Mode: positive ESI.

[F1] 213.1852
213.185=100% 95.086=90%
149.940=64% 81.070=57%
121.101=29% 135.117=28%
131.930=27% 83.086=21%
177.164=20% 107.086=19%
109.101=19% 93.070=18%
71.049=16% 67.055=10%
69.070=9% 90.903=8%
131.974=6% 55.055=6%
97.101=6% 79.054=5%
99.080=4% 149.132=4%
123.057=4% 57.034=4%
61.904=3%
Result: Likely formula C13H24O2 ([M+H]+, ion C13H25O2+). Confidence 0.87. Retention 323 s.
Peak formulas, by exact mass: 213.185 precursor; 177.164 C13H21+ (2 H2O lost); 149.132 C11H17+ (C2H8O2 lost); 135.117 C10H15+ (C3H10O2 lost); 109.101 C8H13+ (C5H12O2 lost); 107.086 C8H11+ (C5H14O2 lost); 99.080 C6H11O+ (C7H14O lost); 97.101 C7H13+ (C6H12O2 lost); 95.086 C7H11+ (C6H14O2 lost); 93.070 C7H9+ (C6H16O2 lost); 83.086 C6H11+ (C7H14O2 lost); 81.070 C6H9+ (C7H16O2 lost); 79.054 C6H7+ (C7H18O2 lost); 71.049 C4H7O+ (C9H18O lost); 69.070 C5H9+ (C8H16O2 lost); 67.055 C5H7+ (C8H18O2 lost); 57.034 C3H5O+ (C10H20O lost); 55.055 C4H7+ (C9H18O2 lost)

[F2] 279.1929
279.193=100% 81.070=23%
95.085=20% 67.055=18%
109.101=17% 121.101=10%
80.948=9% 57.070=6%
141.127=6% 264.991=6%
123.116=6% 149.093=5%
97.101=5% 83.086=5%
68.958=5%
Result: By mass alone: 149.093 C5H13N2O3+, 123.116 C9H15+, 109.101 C8H13+, 97.101 C7H13+, 95.085 C7H11+, 83.086 C6H11+, 81.070 C6H9+, 67.055 C5H7+, 57.070 C4H9+. Formula candidates: C13H23N6O+ 0.29. Retention 353 s.

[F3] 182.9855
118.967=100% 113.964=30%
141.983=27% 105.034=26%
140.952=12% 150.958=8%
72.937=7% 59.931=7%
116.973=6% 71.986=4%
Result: Likely inorganic or metal-containing ion. Confidence 0.80. Retention 322 s.

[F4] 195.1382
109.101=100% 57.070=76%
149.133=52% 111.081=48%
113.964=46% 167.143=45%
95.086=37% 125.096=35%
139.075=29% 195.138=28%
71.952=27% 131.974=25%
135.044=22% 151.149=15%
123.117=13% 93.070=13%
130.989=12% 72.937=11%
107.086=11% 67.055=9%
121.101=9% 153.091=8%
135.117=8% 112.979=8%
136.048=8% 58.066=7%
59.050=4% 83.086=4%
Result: Likely formula C12H18O2 ([M+H]+, ion C12H19O2+). Confidence 0.73. Retention 287 s.
Peak formulas, by exact mass: 195.138 precursor; 167.143 C11H19O+ (CO lost); 153.091 C9H13O2+ (C3H6 lost); 151.149 C11H19+ (CO2 lost); 149.133 C11H17+ (CH2O2 lost); 139.075 C8H11O2+ (C4H8 lost); 135.117 C10H15+ (C2H4O2 lost); 125.096 C8H13O+ (C4H6O lost); 123.117 C9H15+ (C3H4O2 lost); 121.101 C9H13+ (C3H6O2 lost); 111.081 C7H11O+ (C5H8O lost); 109.101 C8H13+ (C4H6O2 lost); 107.086 C8H11+ (C4H8O2 lost); 95.086 C7H11+ (C5H8O2 lost); 93.070 C7H9+ (C5H10O2 lost); 83.086 C6H11+ (C6H8O2 lost); 67.055 C5H7+ (C7H12O2 lost); 59.050 C3H7O+ (C9H12O lost); 57.070 C4H9+ (C8H10O2 lost)

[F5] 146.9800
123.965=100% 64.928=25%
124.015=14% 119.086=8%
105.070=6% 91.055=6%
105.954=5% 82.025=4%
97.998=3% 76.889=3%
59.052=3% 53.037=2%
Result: Likely inorganic or metal-containing ion. This scan alone may not settle the call. Confidence 0.72. Retention 292 s.

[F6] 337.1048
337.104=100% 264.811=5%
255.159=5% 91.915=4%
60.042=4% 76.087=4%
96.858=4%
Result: Best ion formula, uncertain: C18H18NaO5+. This scan alone may not settle the call. Retention 348 s.

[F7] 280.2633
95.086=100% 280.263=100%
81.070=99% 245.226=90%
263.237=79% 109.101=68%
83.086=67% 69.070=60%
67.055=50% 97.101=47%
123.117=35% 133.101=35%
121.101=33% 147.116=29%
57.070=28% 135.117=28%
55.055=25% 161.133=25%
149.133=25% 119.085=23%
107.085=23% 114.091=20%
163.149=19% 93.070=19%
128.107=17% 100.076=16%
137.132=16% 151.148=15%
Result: Composition C18H34NO+; not identified further. Class: Fatty Acyls. Confidence 1.00. Retention 356 s.
Peak formulas, by exact mass: 280.263 precursor; 263.237 C18H31O+ (NH3 lost); 245.226 C18H29+ (H2O + NH3 lost); 163.149 C12H19+ (C6H15NO lost); 151.148 C11H19+ (C7H15NO lost); 149.133 C11H17+ (C7H17NO lost); 147.116 C11H15+ (C7H19NO lost); 137.132 C10H17+ (C8H17NO lost); 135.117 C10H15+ (C8H19NO lost); 133.101 C10H13+ (C8H21NO lost); 128.107 C7H14NO+ (C11H20 lost); 123.117 C9H15+ (C9H19NO lost); 121.101 C9H13+ (C9H21NO lost); 119.085 C9H11+ (C9H23NO lost); 114.091 C6H12NO+ (C12H22 lost); 109.101 C8H13+ (C10H21NO lost); 107.085 C8H11+ (C10H23NO lost); 100.076 C5H10NO+ (C13H24 lost); 97.101 C7H13+ (C11H21NO lost); 95.086 C7H11+ (C11H23NO lost); 93.070 C7H9+ (C11H25NO lost); 83.086 C6H11+ (C12H23NO lost); 81.070 C6H9+ (C12H25NO lost); 69.070 C5H9+; 67.055 C5H7+; 57.070 C4H9+; 55.055 C4H7+

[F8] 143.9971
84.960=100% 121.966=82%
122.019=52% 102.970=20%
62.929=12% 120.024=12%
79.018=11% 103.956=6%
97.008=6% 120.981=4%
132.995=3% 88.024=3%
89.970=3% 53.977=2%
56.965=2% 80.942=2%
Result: Likely inorganic or metal-containing ion. Confidence 0.80. Retention 290 s.

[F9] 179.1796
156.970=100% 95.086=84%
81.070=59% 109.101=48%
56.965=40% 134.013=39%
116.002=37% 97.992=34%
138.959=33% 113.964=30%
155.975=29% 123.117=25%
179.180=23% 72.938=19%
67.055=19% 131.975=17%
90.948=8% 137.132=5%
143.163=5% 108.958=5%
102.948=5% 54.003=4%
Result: Composition C13H23+; not identified further. Some main peaks are unassigned, so the spectrum may be mixed. Retention 331 s.

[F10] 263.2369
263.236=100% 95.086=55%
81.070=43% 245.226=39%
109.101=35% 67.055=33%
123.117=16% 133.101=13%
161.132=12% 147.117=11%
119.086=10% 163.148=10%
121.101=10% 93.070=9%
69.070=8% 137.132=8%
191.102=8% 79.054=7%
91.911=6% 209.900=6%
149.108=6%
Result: Composition C18H31O+; not identified further. Class: Fatty Acyls. Confidence 1.00. Retention 350 s.
Peak formulas, by exact mass: 263.236 precursor; 245.226 C18H29+ (H2O lost); 163.148 C12H19+ (C6H12O lost); 161.132 C12H17+ (C6H14O lost); 147.117 C11H15+ (C7H16O lost); 137.132 C10H17+ (C8H14O lost); 133.101 C10H13+ (C8H18O lost); 123.117 C9H15+ (C9H16O lost); 121.101 C9H13+ (C9H18O lost); 119.086 C9H11+ (C9H20O lost); 109.101 C8H13+ (C10H18O lost); 95.086 C7H11+ (C11H20O lost); 93.070 C7H9+ (C11H22O lost); 81.070 C6H9+ (C12H22O lost); 79.054 C6H7+ (C12H24O lost); 69.070 C5H9+ (C13H22O lost); 67.055 C5H7+ (C13H24O lost)

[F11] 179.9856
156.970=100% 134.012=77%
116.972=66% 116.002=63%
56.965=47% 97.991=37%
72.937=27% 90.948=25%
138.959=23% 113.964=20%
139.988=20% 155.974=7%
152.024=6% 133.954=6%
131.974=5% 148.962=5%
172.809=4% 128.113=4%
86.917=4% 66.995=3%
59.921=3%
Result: Likely inorganic or metal-containing ion. Confidence 0.80. Retention 336 s.

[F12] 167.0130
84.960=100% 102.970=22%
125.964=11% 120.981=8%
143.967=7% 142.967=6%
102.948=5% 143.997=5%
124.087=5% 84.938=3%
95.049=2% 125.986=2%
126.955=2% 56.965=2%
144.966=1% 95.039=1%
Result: Likely inorganic or metal-containing ion. Confidence 0.80. Retention 344 s.

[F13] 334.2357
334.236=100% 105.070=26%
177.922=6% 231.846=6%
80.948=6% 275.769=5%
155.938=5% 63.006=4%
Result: Best ion formula, uncertain: C18H33NNaO3+. This scan alone may not settle the call. Retention 290 s.

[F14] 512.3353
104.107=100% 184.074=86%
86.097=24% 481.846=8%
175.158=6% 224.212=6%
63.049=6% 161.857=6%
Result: A weak lead: LPC 16:0;O, C24H50NO8P, [M+H]+. Confidence 0.97. Retention 286 s.
Peak formulas, by exact mass: 184.074 C5H15NO4P+; 104.107 C5H14NO+; 86.097 C5H12N+

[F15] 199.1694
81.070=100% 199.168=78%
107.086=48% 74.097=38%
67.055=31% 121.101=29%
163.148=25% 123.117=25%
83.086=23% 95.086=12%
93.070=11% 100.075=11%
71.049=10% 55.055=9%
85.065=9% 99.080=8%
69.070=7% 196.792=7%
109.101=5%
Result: Likely formula C12H22O2 ([M+H]+, ion C12H23O2+). Confidence 0.87. Retention 293 s.
Peak formulas, by exact mass: 199.168 precursor; 163.148 C12H19+ (2 H2O lost); 123.117 C9H15+ (C3H8O2 lost); 121.101 C9H13+ (C3H10O2 lost); 109.101 C8H13+ (C4H10O2 lost); 107.086 C8H11+ (C4H12O2 lost); 99.080 C6H11O+ (C6H12O lost); 95.086 C7H11+ (C5H12O2 lost); 93.070 C7H9+ (C5H14O2 lost); 85.065 C5H9O+ (C7H14O lost); 83.086 C6H11+ (C6H12O2 lost); 81.070 C6H9+ (C6H14O2 lost); 71.049 C4H7O+ (C8H16O lost); 69.070 C5H9+ (C7H14O2 lost); 67.055 C5H7+ (C7H16O2 lost); 55.055 C4H7+ (C8H16O2 lost)

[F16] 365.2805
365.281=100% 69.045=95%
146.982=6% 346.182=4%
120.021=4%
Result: Likely formula C21H36N2O3 ([M+H]+, ion C21H37N2O3+). This scan alone may not settle the call. Confidence 0.74. Retention 282 s.
Peak formulas, by exact mass: 365.281 precursor; 69.045 C3H5N2+

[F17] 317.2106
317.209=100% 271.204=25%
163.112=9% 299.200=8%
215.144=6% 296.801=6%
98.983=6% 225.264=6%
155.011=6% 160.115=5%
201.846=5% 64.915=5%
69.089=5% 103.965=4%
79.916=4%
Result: Mass differences fit H2O to 299.200, CH2O2 to 271.204. By mass alone: 163.112 C11H15O+. Retention 355 s.

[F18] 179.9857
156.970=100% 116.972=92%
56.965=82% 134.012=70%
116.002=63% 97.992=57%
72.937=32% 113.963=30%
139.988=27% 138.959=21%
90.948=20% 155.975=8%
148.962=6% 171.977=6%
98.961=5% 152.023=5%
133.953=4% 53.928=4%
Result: Likely inorganic or metal-containing ion. Confidence 0.80. Retention 305 s.

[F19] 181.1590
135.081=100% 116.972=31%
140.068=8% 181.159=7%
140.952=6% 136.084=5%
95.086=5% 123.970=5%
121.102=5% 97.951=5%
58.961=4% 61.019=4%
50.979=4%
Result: Composition C12H21O+; not identified further. This scan alone may not settle the call. Some main peaks are unassigned, so the spectrum may be mixed. Retention 280 s.

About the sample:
Species: Mus musculus
MS platform: Q Exactive
This injection: social defeat: yes; treatment: heat-killed Mycobacterium vaccae immunization; latitude and longitude as deposited: 40.10 N, 107.25 W; material: blood plasma; strain: C57BL/6N; setting: chronic disruption of rhythms; method: C18 reverse phase, positive mode, Q Exactive; time: day 64
Data set: ONR Primary - plasma
